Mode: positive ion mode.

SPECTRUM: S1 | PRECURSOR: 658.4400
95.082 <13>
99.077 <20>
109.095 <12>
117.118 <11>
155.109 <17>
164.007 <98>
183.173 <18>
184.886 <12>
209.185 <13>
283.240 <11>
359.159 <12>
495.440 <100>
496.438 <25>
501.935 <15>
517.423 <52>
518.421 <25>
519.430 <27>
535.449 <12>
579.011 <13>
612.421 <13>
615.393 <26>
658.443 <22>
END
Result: Likely formula C33H66NO8P ([M+Na]+, ion C33H66NNaO8P+). RT = 8.8 min.
Peaks:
164.007 C2H8NNaO4P+
517.423 C31H58NaO4+
535.449 C30H64O5P+
658.443 C33H66NNaO8P+ (precursor)

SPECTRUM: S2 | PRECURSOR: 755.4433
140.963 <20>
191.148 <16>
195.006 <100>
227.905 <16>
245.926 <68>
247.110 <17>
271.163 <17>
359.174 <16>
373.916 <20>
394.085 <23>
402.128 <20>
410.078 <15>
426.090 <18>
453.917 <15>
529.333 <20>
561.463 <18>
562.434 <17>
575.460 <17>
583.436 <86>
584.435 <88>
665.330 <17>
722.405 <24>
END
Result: Best ion formula, uncertain: C38H69NaO11P+. RT = 8.8 min.
Peaks:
359.174 C19H29NaO3P+

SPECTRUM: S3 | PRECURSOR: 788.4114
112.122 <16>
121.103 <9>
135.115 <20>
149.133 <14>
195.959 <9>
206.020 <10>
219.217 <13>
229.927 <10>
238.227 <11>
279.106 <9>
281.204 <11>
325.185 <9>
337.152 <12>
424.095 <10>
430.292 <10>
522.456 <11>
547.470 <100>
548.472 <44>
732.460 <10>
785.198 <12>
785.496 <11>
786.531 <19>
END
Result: Small ions: 149.133 C11H17+, 121.103 C9H13+. No formula scored well. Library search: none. RT = 9.1 min

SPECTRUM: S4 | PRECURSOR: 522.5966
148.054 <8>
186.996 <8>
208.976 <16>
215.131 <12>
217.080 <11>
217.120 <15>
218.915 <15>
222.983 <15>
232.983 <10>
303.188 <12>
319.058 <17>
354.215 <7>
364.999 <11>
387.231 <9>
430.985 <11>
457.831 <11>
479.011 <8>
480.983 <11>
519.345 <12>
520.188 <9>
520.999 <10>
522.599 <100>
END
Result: Best ion formula, uncertain: C36H76N+. Some main peaks are unassigned, so the spectrum may be mixed. RT = 10.9 min

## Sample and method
Sample origin: Vibrio mediterranei
Acquired on: maXis
Sample metadata: treatment: monoculture; method: C18 reversed phase, ESI positive, maXis Q-TOF; setting: 20 °C; material: bacterial culture
Title: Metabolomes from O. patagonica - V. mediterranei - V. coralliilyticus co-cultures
